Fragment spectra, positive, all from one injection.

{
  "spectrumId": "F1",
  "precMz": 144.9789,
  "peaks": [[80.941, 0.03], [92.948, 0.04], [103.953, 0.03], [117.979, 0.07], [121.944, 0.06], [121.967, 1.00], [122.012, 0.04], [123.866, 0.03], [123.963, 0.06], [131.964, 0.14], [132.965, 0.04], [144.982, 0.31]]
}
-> Likely inorganic or metal-containing ion. Estimated probability 0.80. Retention time: 9.9 min.

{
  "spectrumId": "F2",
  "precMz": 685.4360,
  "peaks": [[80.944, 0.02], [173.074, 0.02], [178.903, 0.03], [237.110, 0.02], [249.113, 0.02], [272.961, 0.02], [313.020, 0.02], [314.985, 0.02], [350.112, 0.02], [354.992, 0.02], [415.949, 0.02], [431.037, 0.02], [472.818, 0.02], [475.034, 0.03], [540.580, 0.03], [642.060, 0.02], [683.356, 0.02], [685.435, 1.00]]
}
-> Composition C42H63NaO4P+; not identified further. This ion alone may not settle the call. Retention time: 10.0 min.

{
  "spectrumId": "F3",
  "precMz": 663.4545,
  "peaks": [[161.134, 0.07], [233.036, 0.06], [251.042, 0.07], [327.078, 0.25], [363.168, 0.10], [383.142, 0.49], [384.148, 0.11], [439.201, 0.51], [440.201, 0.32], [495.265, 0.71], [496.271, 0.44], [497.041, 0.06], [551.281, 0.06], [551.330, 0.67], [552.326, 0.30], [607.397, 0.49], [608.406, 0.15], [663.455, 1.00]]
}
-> Likely Tris(2,4-di-tert-butylphenyl)phosphate, CC(C)(C)c1ccc(OP(=O)(Oc2ccc(C(C)(C)C)cc2C(C)(C)C)Oc2ccc(C(C)(C)C)cc2C(C)(C)C)c(C(C)(C)C)c1 (C42H63O4P, [M+H]+). Estimated probability 0.80. Retention time: 10.0 min.
Peak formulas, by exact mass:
m/z 663.455 C42H64O4P+ (precursor)
m/z 496.271 C30H41O4P+•
m/z 495.265 C30H40O4P+
m/z 439.201 C26H32O4P+
m/z 383.142 C22H24O4P+
m/z 327.078 C18H16O4P+
m/z 233.036 C12H10O3P+
Candidates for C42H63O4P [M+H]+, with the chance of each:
Tris(2,4-di-tert-butylphenyl)phosphate, CC(C)(C)c1ccc(OP(=O)(Oc2ccc(C(C)(C)C)cc2C(C)(C)C)Oc2ccc(C(C)(C)C)cc2C(C)(C)C)c(C(C)(C)C)c1, p=0.80
something else, p=0.20

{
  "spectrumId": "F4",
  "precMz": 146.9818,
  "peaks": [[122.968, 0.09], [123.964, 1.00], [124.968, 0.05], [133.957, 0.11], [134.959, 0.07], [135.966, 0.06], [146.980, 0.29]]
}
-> Likely inorganic or metal-containing ion. Estimated probability 0.80. Retention time: 10.2 min.

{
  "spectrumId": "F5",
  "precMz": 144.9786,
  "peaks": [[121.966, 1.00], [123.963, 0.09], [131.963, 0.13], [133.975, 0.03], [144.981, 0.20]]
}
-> Likely inorganic or metal-containing ion. Estimated probability 0.80. Retention time: 10.3 min.

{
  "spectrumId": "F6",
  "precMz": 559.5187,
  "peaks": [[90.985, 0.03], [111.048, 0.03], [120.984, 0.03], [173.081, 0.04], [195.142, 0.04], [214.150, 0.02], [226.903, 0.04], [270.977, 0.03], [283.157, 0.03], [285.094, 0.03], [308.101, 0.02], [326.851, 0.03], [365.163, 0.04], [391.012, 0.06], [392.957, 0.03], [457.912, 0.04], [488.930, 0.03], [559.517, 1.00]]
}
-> Tentative composition C34H68N2NaO2+. This ion alone may not settle the call. Retention time: 10.3 min.

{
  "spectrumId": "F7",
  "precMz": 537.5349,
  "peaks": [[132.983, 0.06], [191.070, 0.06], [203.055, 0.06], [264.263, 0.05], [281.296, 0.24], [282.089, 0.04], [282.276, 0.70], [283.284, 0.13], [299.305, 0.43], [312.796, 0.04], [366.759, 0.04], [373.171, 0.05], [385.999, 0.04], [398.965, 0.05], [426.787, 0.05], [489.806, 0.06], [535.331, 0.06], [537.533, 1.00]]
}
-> Tentative composition C34H69N2O2+. Retention time: 10.3 min.

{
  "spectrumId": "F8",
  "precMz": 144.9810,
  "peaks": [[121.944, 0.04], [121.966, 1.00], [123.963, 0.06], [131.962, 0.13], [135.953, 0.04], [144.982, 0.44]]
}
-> Likely inorganic or metal-containing ion. Estimated probability 0.80. Retention time: 10.4 min.

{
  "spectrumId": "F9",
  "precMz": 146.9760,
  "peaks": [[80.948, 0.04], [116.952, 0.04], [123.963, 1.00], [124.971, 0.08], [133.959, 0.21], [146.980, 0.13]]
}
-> Likely inorganic or metal-containing ion. This scan alone may not settle the call. Estimated probability 0.76. Retention time: 10.4 min.

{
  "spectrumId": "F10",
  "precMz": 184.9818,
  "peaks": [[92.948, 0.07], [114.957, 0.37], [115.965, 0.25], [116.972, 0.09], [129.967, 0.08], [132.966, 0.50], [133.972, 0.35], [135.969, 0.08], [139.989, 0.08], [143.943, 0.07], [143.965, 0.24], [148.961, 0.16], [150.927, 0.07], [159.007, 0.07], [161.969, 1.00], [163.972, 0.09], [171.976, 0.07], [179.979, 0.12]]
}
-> Likely inorganic or metal-containing ion. Estimated probability 0.80. Retention time: 10.5 min.
